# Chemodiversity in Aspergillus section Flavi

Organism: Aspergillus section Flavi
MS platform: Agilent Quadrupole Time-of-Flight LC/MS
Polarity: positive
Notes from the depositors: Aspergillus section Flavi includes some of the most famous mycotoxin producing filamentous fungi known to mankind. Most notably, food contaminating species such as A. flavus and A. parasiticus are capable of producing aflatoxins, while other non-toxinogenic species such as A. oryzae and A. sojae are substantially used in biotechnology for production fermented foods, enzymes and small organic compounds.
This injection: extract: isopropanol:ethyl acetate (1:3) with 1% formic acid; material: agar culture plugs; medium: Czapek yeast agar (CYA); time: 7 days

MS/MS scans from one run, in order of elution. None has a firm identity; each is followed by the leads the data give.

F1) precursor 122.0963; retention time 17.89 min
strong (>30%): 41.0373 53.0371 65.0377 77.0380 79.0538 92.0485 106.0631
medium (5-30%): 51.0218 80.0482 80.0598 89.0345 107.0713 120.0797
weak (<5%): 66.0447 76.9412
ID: The ion is C8H12N+. This scan alone may not settle the call.
Peak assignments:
- 51.0218 C4H3+ (C4H9N lost)
- 65.0377 C5H5+ (C3H7N lost)
- 77.0380 C6H5+ (C2H7N lost)
- 79.0538 C6H7+ (C2H5N lost)
- 92.0485 C6H6N+ (C2H6 lost)

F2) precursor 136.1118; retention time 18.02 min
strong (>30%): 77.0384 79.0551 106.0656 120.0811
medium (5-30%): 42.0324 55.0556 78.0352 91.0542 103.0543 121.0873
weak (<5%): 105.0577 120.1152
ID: The ion is C9H14N+. This scan alone may not settle the call.
Peak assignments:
- 77.0384 C6H5+ (C3H9N lost)
- 91.0542 C7H7+ (C2H7N lost)
- 106.0656 C7H8N+ (C2H6 lost)
- 120.0811 C8H10N+ (CH4 lost)

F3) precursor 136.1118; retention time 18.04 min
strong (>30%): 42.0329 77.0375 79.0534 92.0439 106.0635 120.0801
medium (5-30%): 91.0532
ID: The ion is C9H14N+. This scan alone may not settle the call.
Peak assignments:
- 42.0329 C2H4N+ (C7H10 lost)
- 77.0375 C6H5+ (C3H9N lost)
- 79.0534 C6H7+ (C3H7N lost)
- 91.0532 C7H7+ (C2H7N lost)
- 120.0801 C8H10N+ (CH4 lost)

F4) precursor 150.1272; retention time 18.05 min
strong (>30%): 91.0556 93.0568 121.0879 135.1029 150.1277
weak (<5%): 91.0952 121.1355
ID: Best ion formula, uncertain: C10H16N+. This scan alone may not settle the call.
Peak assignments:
- 93.0568 C6H7N+•
- 121.0879 C8H11N+•
- 150.1277 precursor

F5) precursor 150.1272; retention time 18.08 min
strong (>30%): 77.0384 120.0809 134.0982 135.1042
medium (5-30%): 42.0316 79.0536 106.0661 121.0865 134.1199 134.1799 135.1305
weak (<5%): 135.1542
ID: The ion is C10H16N+. This scan alone may not settle the call.
Peak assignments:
- 77.0384 C6H5+ (C4H11N lost)
- 79.0536 C6H7+ (C4H9N lost)
- 120.0809 C8H10N+ (C2H6 lost)
- 135.1042 C9H13N+•

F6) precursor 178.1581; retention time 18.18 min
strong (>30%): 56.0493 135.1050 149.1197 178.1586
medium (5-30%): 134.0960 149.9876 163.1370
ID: Best ion formula, uncertain: C12H20N+. This scan alone may not settle the call.
Peak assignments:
- 56.0493 C3H6N+
- 134.0960 C9H12N+ (C3H8 lost)
- 149.1197 C10H15N+•
- 178.1586 precursor

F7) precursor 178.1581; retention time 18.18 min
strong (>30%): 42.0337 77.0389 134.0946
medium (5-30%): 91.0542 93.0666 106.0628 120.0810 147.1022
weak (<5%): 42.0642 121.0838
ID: The ion is C12H20N+. This scan alone may not settle the call. Much of the strong signal is not assigned to this ion.

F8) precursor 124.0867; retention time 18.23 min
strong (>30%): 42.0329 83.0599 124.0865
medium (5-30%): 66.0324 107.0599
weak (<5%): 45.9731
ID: The ion is C6H10N3+. This scan alone may not settle the call.
Peak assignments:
- 42.0329 C2H4N+ (C4H6N2 lost)
- 83.0599 C4H7N2+ (C2H3N lost)
- 107.0599 C6H7N2+ (NH3 lost)
- 124.0865 precursor
